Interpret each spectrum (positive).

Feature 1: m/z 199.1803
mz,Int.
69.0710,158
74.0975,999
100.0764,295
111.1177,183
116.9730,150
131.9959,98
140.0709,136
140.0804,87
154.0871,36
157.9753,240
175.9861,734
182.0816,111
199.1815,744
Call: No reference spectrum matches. No formula scored well. Small ions: 111.1177 C8H15+, 100.0764 C5H10NO+. Observed at 470 s.

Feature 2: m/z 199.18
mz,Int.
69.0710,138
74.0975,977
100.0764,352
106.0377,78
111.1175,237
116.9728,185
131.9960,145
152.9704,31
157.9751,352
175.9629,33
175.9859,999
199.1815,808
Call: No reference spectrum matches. No formula scored well. Small ions: 111.1175 C8H15+, 100.0764 C5H10NO+. Observed at 448 s.

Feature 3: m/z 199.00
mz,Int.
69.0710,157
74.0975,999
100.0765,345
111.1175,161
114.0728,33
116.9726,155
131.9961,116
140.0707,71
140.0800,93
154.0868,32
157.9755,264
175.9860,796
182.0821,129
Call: Reads as metal adduct ion. Confidence 0.70. Observed at 469 s.

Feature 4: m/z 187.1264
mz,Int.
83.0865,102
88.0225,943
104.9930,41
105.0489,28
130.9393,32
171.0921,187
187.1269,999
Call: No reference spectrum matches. No formula scored well. Small ions: 83.0865 C6H11+. Observed at 452 s.

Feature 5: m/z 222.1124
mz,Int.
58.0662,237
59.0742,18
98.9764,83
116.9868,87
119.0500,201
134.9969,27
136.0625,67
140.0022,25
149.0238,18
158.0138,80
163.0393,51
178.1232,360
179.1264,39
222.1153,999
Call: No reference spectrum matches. No formula scored well. Small ions: 136.0625 C5H6N5+. Commonly read as 136.0625 (protonated adenine), though other structures fit. Observed at 463 s.

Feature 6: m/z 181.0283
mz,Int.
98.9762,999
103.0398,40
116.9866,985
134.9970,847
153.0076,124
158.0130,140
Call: Reads as calcium adduct ion (CaC6H9N2O2+). Confidence 0.89. Observed at 464 s.

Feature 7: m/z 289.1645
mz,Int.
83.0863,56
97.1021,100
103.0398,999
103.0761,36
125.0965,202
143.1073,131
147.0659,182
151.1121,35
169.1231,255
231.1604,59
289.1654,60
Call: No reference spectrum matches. No formula scored well. Small ions: 169.1231 C10H17O2+, 147.0659 C6H11O4+, 143.1073 C8H15O2+, 125.0965 C8H13O+, 103.0398 C4H7O3+, 97.1021 C7H13+, 83.0863 C6H11+. Observed at 460 s.

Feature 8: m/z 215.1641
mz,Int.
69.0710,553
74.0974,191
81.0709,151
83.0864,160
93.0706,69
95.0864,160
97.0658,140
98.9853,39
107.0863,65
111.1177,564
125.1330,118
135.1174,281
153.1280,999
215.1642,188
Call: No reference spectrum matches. No formula scored well. Small ions: 153.1280 C10H17O+, 125.1330 C9H17+, 111.1177 C8H15+, 97.0658 C6H9O+, 95.0864 C7H11+, 83.0864 C6H11+, 81.0709 C6H9+. Observed at 441 s.

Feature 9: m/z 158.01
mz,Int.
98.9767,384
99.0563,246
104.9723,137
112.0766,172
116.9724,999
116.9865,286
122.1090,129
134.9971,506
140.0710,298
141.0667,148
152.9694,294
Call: Reads as inorganic or metal-containing ion. Confidence 0.80. Observed at 487 s.

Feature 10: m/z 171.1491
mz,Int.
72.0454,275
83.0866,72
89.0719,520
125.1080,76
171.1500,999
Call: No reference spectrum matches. No formula scored well. Small ions: 125.1080 C7H13N2+, 89.0719 C3H9N2O+. Observed at 489 s.

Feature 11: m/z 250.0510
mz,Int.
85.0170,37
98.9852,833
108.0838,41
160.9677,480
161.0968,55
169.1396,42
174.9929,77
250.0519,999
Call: Reads as inorganic or metal-containing ion. Confidence 0.80. Observed at 457 s.

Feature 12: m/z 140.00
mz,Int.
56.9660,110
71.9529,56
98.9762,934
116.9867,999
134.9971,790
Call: Reads as inorganic or metal-containing ion. Confidence 0.80. Observed at 443 s.

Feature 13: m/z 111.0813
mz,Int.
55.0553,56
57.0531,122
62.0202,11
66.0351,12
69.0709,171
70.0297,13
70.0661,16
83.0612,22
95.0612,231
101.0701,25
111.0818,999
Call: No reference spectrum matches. No formula scored well. Small ions: 95.0612 C5H7N2+, 83.0612 C4H7N2+, 70.0661 C4H8N+. Observed at 466 s.

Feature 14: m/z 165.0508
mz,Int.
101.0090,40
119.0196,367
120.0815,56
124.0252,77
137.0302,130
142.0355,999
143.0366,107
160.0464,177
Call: Reads as magnesium adduct ion (MgC6H9N2O2+). This scan alone may not settle the call. Confidence 0.92. Observed at 457 s.

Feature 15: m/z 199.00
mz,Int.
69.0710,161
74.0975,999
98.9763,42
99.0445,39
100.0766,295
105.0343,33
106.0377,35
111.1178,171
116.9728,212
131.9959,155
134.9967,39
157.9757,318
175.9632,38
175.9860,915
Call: Reads as metal adduct ion. Confidence 0.70. Observed at 444 s.

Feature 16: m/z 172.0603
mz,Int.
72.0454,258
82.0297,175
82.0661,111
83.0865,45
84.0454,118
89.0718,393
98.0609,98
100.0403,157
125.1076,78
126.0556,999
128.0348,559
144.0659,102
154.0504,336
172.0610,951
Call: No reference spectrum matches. No formula scored well. Small ions: 154.0504 C7H8NO3+, 144.0659 C6H10NO3+, 128.0348 C5H6NO3+, 126.0556 C6H8NO2+, 100.0403 C4H6NO2+, 98.0609 C5H8NO+, 84.0454 C4H6NO+, 82.0661 C5H8N+, 82.0297 C4H4NO+. Observed at 453 s.

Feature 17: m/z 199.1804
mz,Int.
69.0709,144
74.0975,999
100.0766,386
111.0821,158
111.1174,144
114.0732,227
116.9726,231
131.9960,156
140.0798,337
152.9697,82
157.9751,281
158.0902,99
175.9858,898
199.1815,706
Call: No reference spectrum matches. No formula scored well. Small ions: 111.1174 C8H15+, 100.0766 C5H10NO+, 74.0975 C4H12N+, 69.0709 C5H9+. Observed at 459 s.

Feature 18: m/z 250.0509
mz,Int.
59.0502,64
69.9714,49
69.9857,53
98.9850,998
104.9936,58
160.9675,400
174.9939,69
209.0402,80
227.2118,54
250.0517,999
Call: Reads as inorganic or metal-containing ion. Confidence 0.80. Observed at 470 s.

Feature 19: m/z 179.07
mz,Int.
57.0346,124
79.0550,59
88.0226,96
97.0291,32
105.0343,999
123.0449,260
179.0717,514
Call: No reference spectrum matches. No formula scored well. Small ions: 123.0449 C7H7O2+, 79.0550 C6H7+. Observed at 445 s.

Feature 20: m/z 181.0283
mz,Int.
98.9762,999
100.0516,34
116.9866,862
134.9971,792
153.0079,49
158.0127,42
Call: Reads as calcium adduct ion (CaC6H9N2O2+). Confidence 0.89. Observed at 475 s.

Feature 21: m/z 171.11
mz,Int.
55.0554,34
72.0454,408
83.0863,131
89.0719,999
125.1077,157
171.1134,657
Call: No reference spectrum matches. No formula scored well. Small ions: 89.0719 C3H9N2O+. Observed at 484 s.

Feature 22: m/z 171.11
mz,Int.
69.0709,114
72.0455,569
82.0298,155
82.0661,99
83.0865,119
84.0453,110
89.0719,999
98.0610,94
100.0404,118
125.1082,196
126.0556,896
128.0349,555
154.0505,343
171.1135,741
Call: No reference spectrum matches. No formula scored well. Small ions: 89.0719 C3H9N2O+. Observed at 447 s.

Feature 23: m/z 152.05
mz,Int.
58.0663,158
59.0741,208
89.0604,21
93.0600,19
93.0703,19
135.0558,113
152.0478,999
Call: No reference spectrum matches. No formula scored well. Small ions: 89.0604 C4H9O2+. Observed at 488 s.

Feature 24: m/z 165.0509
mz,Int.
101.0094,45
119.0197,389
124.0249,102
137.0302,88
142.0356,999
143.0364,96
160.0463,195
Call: Reads as magnesium adduct ion (MgC6H9N2O2+). Confidence 0.94. Observed at 447 s.

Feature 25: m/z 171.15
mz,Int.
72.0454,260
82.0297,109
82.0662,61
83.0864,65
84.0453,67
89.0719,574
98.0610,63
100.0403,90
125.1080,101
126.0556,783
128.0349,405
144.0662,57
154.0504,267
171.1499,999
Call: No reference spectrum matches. No formula scored well. Small ions: 125.1080 C7H13N2+, 98.0610 C5H8NO+, 89.0719 C3H9N2O+, 84.0453 C4H6NO+, 83.0864 C6H11+, 82.0662 C5H8N+. Observed at 448 s.

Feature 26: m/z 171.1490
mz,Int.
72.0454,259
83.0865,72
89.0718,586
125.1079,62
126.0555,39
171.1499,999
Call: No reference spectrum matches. No formula scored well. Small ions: 125.1079 C7H13N2+, 89.0718 C3H9N2O+, 83.0865 C6H11+. Observed at 479 s.

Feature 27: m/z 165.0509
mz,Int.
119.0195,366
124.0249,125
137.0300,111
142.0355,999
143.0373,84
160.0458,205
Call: Reads as magnesium adduct ion (MgC6H9N2O2+). Confidence 0.94. Observed at 478 s.

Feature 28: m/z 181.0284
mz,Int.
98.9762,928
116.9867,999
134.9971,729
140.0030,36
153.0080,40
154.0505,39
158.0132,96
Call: Reads as calcium adduct ion (CaC6H9N2O2+). Confidence 0.89. Observed at 442 s.

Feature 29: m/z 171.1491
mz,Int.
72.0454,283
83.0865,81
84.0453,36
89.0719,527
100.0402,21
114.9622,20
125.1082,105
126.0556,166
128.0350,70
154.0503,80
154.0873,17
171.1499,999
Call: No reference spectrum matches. No formula scored well. Small ions: 125.1082 C7H13N2+, 89.0719 C3H9N2O+, 84.0453 C4H6NO+, 83.0865 C6H11+, 72.0454 C3H6NO+. Observed at 458 s.

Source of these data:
Sample origin: Sphingomonas_sp
Mass spectrometer: Q Exactive
Preparation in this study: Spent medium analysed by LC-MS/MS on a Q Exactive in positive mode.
Sample metadata: material: spent medium; strain: URHD0057; method: Q Exactive, positive mode, LC-MS/MS; treatment: bacterial isolate incubation in plant exudates
Dataset: Avena isolates exudates uptake
